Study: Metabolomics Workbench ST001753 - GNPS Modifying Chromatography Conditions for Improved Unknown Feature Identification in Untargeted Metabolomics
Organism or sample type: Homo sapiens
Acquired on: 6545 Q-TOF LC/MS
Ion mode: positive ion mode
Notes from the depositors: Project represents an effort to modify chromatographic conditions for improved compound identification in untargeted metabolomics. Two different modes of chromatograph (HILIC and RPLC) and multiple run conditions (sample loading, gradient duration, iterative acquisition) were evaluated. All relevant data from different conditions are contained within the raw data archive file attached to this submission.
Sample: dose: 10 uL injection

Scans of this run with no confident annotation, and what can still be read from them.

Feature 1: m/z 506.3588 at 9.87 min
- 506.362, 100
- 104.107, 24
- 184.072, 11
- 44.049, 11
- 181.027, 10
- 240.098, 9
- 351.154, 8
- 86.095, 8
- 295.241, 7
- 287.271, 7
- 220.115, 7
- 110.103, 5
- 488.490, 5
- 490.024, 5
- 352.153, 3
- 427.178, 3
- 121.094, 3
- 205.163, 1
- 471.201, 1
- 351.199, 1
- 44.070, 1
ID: Likely the lipid LPC O-18:2 (C26H52NO6P, [M+H]+).

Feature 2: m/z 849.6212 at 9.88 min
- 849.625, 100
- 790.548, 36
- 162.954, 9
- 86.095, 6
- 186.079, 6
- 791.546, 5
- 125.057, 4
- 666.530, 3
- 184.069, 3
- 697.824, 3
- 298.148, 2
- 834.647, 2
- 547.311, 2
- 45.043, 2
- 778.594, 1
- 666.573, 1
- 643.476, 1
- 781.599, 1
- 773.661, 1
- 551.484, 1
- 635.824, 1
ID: Losses from the precursor: C3H9N to 790.548. Fragments with one fitting formula: 86.095 C5H12N+. No confident formula. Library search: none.

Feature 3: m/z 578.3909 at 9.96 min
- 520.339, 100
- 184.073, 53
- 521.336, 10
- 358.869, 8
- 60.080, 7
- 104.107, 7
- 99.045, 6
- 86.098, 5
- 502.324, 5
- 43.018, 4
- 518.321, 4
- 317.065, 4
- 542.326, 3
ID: Fragments with one fitting formula: 104.107 C5H14NO+, 99.045 C5H7O2+. No confident formula. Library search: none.

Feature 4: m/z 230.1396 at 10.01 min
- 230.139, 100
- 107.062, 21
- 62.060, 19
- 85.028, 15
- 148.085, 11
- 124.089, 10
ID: Ion formula probably C12H16N5+. This spectrum alone may not be enough to confirm it.

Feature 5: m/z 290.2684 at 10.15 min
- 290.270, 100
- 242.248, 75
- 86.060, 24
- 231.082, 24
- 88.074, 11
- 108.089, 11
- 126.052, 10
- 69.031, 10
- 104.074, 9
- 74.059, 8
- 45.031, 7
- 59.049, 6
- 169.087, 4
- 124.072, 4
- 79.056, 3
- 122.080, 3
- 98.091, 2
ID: Fragments with one fitting formula: 86.060 C4H8NO+, 74.059 C3H8NO+, 59.049 C3H7O+. No confident formula. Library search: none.

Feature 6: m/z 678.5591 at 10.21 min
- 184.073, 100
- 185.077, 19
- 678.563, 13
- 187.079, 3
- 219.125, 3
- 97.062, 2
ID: Likely the lipid SM 32:0;O2 (C37H77N2O6P, [M+H]+). What was isolated is the M+1 isotope of that ion. Confidence 0.74.

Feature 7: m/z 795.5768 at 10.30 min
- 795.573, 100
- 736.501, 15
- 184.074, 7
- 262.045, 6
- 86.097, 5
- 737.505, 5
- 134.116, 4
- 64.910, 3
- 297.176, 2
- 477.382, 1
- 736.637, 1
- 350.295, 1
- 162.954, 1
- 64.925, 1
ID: Losses from the precursor: C3H9N to 736.501. Fragments with one fitting formula: 86.097 C5H12N+. No confident formula. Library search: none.

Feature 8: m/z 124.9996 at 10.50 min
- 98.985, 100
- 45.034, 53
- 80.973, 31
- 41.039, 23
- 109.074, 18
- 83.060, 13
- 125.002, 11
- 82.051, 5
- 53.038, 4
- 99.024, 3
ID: Ion formula probably C2H6O4P+. This spectrum alone may not be enough to confirm it.

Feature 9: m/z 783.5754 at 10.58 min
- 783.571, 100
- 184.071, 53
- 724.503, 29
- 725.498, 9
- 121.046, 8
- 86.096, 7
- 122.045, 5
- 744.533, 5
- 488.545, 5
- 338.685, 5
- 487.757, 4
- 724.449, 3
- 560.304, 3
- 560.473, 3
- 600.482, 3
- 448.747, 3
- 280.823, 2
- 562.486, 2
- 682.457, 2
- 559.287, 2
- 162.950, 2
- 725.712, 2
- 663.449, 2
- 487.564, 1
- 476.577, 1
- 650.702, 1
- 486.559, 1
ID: Losses from the precursor: C3H9N to 724.503. Fragments with one fitting formula: 86.096 C5H12N+. No confident formula. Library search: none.

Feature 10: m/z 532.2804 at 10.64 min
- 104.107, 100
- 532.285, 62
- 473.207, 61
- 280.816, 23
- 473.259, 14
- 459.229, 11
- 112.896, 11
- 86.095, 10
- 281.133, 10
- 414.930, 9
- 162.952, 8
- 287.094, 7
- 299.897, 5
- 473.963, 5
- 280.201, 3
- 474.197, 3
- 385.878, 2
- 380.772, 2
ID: Losses from the precursor: C3H9N to 473.207. Fragments with one fitting formula: 104.107 C5H14NO+. Tentative formulas, best first: C31H38N3O5+, score 0.09. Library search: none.

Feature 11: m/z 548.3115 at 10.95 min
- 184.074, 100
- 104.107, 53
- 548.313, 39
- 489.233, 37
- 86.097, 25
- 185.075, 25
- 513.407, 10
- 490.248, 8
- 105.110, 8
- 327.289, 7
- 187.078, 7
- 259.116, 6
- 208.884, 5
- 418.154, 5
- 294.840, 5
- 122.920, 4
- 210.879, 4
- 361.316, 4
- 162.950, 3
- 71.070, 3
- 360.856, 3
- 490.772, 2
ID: Fragments with one fitting formula: 104.107 C5H14NO+, 86.097 C5H12N+. No confident formula. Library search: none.

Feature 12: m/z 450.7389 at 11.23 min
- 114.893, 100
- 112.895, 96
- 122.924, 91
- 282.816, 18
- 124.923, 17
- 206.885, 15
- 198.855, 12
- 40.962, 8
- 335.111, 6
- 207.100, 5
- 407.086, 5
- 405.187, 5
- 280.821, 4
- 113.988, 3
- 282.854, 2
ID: Reads as inorganic or metal-containing ion. Confidence 0.80.

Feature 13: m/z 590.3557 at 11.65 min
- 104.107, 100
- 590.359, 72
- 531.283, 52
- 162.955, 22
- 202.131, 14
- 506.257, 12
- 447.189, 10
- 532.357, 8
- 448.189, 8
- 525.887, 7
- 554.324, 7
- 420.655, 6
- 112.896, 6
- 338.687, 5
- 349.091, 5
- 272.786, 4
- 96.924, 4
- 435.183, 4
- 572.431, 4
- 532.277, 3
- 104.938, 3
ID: Losses from the precursor: C3H9N to 531.283. Fragments with one fitting formula: 104.107 C5H14NO+. No confident formula. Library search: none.

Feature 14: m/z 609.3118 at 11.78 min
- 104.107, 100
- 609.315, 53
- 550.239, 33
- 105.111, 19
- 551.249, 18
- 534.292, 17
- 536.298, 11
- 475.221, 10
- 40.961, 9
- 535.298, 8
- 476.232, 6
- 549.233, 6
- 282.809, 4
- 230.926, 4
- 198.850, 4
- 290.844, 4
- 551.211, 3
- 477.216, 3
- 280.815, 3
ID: Losses from the precursor: C3H9N to 550.239. Fragments with one fitting formula: 104.107 C5H14NO+. No confident formula. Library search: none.

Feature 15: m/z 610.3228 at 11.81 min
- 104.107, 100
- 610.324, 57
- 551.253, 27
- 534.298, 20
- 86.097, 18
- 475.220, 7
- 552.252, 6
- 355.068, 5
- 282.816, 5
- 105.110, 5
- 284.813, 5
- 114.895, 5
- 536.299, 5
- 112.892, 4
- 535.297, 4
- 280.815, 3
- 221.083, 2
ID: Likely the lipid LPC 22:4 (C30H54NO7P, [M+K]+). Confidence 0.74.
Peak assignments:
610.324 C30H54KNO7P+ precursor
551.253 C27H45KO7P+ (C3H9N lost)
475.220 C21H41KO7P+
355.068 C14H21KO6P+
104.107 C5H14NO+
86.097 C5H12N+

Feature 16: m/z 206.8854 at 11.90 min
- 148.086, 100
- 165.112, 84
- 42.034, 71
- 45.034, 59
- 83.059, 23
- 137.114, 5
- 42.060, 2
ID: No confident formula. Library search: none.

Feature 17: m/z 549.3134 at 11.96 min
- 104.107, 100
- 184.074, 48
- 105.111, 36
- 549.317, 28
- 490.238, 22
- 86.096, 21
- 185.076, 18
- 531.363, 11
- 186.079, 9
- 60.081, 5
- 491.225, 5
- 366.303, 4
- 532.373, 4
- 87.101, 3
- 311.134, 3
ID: Losses from the precursor: C3H9N to 490.238. Fragments with one fitting formula: 104.107 C5H14NO+, 86.096 C5H12N+, 60.081 C3H10N+. No confident formula. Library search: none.

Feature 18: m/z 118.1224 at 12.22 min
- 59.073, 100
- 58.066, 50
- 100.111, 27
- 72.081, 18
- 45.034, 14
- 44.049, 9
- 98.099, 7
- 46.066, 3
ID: [M+H]+ of C6H15NO; a weak lead is N,N-Diethylethanolamine, CCN(CC)CCO or something close to it. Class: Organonitrogen compounds. Confidence 0.64.
Peak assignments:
100.111 C6H14N+ (H2O lost)
72.081 C4H10N+ (C2H6O lost)
58.066 C3H8N+ (C3H8O lost)
45.034 C2H5O+ (C4H11N lost)
44.049 C2H6N+ (C4H10O lost)
Possible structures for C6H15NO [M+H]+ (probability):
N,N-Diethylethanolamine, CCN(CC)CCO: 40%
not listed: 60%

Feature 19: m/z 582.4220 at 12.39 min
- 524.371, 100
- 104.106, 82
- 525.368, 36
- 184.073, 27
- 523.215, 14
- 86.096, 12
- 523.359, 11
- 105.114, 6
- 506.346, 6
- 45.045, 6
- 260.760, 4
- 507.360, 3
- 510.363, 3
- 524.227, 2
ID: Fragments with one fitting formula: 105.114 C3H13N4+, 86.096 C5H12N+. Tentative formulas, best first: C30H56N5O6+, score 0.10. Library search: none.
